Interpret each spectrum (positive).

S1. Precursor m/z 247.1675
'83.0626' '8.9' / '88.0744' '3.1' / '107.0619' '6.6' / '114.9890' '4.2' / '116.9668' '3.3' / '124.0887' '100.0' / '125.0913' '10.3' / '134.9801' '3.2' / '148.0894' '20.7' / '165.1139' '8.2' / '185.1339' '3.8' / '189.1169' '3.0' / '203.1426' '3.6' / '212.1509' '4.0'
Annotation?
Ion formula probably C12H19N6+. Some main peaks are unassigned, so the spectrum may be mixed. RT = 491 s

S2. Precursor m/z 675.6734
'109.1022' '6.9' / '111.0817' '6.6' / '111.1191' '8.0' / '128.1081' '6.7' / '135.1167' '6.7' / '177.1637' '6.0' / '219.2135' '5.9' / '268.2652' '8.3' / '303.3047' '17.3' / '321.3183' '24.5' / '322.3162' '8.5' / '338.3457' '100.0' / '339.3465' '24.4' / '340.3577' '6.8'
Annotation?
The ion is C44H87N2O2+. Some main peaks are unassigned, so the spectrum may be mixed. RT = 554 s

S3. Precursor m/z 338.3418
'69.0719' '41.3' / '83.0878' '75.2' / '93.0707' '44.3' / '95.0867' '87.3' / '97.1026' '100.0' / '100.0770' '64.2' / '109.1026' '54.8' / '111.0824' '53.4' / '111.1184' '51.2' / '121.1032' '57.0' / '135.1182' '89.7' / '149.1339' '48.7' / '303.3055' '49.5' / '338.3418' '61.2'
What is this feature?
Ion C22H44NO+, likely [M+H]+ of C22H43NO; structure open. RT = 618 s

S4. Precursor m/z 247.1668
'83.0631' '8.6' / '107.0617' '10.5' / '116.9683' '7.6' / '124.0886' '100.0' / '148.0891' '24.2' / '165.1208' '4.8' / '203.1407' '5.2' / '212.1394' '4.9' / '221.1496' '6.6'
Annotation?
Ion formula probably C12H19N6+. Some main peaks are unassigned, so the spectrum may be mixed. RT = 461 s

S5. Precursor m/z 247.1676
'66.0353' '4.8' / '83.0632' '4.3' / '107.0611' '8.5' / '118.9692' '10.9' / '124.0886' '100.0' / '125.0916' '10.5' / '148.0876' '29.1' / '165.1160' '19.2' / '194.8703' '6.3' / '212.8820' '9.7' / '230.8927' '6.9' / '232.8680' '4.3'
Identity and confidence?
Ion formula probably C12H19N6+. A better scan would help confirm this. Some main peaks are unassigned, so the spectrum may be mixed. RT = 618 s

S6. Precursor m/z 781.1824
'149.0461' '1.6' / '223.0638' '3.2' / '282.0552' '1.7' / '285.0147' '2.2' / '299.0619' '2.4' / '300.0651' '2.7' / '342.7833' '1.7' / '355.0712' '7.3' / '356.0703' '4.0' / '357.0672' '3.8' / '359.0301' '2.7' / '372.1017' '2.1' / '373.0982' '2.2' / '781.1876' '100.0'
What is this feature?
Reads as siloxane background ion. A better scan would help confirm this. Estimated probability 0.93. RT = 599 s

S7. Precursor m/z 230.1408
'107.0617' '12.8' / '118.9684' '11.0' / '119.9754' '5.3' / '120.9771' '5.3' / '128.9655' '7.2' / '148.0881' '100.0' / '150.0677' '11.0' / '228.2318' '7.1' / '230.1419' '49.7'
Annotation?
Ion formula probably C12H16N5+. Estimated probability 0.59. RT = 628 s.
Assigned peaks: m/z 107.0617 C6H7N2+; m/z 148.0881 C8H10N3+

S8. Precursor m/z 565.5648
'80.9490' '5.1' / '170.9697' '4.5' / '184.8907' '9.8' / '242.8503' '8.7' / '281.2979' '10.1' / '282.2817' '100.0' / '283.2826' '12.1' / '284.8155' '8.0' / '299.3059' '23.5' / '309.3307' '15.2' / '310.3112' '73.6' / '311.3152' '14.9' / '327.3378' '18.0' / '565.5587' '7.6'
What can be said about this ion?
The ion is C36H73N2O2+. RT = 581 s

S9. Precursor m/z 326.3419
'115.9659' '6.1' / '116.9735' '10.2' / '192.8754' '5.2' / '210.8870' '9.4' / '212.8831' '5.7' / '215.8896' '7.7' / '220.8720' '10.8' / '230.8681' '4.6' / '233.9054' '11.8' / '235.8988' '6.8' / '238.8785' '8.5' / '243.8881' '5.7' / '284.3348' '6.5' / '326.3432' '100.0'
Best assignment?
Ion formula probably C21H44NO+. A better scan would help confirm this. RT = 576 s

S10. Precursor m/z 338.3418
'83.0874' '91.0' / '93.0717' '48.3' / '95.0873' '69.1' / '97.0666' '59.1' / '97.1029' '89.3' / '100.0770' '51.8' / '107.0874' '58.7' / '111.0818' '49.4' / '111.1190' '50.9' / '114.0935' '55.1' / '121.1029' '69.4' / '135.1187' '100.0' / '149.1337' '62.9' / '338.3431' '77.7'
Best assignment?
Tentatively the lipid FA 22:1 amide (C22H43NO, [M+H]+). Some main peaks are unassigned, so the spectrum may be mixed. RT = 551 s

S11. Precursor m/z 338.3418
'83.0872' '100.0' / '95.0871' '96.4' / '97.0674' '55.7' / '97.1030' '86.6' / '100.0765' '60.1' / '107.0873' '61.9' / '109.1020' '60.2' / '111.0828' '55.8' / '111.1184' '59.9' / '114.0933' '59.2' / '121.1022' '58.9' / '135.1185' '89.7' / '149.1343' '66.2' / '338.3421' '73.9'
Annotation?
The ion is C22H44NO+. Some main peaks are unassigned, so the spectrum may be mixed. RT = 587 s

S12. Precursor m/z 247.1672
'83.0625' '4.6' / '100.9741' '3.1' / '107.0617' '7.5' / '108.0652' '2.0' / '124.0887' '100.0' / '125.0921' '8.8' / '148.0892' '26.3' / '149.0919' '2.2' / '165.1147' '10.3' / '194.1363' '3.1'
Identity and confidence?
Ion formula probably C12H19N6+. Some main peaks are unassigned, so the spectrum may be mixed. RT = 523 s

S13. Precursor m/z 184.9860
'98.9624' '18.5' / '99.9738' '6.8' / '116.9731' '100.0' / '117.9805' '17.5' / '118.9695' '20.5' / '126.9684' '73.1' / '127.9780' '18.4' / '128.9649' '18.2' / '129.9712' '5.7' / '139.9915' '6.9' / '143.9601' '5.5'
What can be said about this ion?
Reads as inorganic or metal-containing ion. Estimated probability 0.80. RT = 621 s

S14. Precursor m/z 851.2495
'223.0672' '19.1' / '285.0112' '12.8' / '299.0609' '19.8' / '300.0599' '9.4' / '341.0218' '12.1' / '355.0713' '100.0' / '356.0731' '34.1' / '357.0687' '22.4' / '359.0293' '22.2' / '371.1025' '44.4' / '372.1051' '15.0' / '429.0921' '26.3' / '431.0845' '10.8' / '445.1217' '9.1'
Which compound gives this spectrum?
Reads as siloxane background ion. Estimated probability 0.95. RT = 627 s

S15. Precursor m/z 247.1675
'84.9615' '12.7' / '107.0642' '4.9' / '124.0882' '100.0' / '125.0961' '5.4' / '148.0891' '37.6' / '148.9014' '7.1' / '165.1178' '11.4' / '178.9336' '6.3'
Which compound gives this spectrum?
Ion formula probably C12H19N6+. Estimated probability 0.74. RT = 430 s.
Assigned peaks: m/z 124.0882 C6H10N3+

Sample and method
Acquired on: maXis
Run type: blank
